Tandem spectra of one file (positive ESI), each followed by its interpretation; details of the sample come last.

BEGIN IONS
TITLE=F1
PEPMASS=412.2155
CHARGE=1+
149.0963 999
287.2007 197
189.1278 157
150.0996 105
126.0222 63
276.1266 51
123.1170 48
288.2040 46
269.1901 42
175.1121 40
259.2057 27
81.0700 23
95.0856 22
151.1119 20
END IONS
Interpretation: Small ions: 149.0963 C10H13O+. Formula candidates: C21H34NO5S+ 0.66. Retention time: 3.5 min.

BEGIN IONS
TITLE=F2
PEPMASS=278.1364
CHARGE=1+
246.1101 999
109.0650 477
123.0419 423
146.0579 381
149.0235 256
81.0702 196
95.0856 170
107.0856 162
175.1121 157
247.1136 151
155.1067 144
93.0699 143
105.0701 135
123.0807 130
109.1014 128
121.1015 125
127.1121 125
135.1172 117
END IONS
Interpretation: Mass differences fit CH4O to 246.1101. Assigned ions: 246.1101 C12H17NNaO3+, 109.0650 C7H9O+. Best ion formula, uncertain: C13H21NNaO4+. Retention time: 3.5 min.

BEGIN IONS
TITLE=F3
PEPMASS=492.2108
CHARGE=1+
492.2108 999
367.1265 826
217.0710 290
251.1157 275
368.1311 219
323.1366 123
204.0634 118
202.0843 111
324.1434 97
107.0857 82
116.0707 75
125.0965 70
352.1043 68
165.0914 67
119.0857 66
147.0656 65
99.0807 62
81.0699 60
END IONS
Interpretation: Small ions: 165.0914 C10H13O2+, 147.0656 C6H11O4+, 125.0965 C8H13O+, 119.0857 C9H11+, 116.0707 C5H10NO2+, 107.0857 C8H11+, 99.0807 C6H11O+, 81.0699 C6H9+. Retention time: 3.6 min.

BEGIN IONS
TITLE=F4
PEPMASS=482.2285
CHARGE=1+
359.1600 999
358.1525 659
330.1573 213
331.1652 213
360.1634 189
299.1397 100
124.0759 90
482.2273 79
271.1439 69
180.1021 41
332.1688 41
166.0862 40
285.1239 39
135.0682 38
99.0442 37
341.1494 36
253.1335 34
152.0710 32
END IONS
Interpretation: C26H32N3O6+; most likely C26H31N3O6 as [M+H]+. No structure assigned. Class: Tetrapyrroles and derivatives. Retention time: 3.7 min.

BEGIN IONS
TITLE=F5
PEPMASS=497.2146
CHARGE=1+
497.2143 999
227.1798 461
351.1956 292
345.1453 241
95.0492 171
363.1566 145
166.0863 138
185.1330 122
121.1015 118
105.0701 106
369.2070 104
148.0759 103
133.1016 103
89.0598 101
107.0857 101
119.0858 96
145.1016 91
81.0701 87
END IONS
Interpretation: Small ions: 145.1016 C11H13+, 133.1016 C10H13+, 121.1015 C9H13+, 119.0858 C9H11+, 107.0857 C8H11+, 105.0701 C8H9+, 95.0492 C6H7O+, 89.0598 C4H9O2+. Commonly read as 89.0598 (polyethylene glycol unit), though other structures fit. Retention time: 3.7 min.

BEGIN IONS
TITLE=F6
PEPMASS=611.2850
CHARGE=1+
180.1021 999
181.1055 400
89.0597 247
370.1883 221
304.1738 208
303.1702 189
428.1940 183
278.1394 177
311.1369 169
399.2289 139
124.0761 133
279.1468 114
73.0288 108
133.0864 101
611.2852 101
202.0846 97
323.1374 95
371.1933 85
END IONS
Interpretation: C33H40N4NaO6+; most likely C33H40N4O6 as [M+Na]+. No structure assigned. Class: Tetrapyrroles and derivatives. Retention time: 3.7 min.
Chance of each structure for C33H40N4O6 [M+Na]+: C=CC1=C(C)C(Cc2[nH]c(Cc3[nH]c(CC4NC(=O)C(C)=C4C=C)c(C)c3CCC(=O)O)c(CCC(=O)O)c2C)NC1=O, p=0.23 | something else, p=0.77

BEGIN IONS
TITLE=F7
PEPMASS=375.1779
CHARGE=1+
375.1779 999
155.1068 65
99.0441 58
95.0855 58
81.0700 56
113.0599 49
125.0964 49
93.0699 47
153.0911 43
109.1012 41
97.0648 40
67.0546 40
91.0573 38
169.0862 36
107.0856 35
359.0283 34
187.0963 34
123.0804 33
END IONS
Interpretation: Best ion formula, uncertain: C19H28NaO6+. Retention time: 4.1 min.

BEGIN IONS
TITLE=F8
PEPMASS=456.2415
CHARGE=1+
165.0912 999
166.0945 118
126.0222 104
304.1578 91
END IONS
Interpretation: Best ion formula, uncertain: C23H38NO6S+. Retention time: 4.2 min.
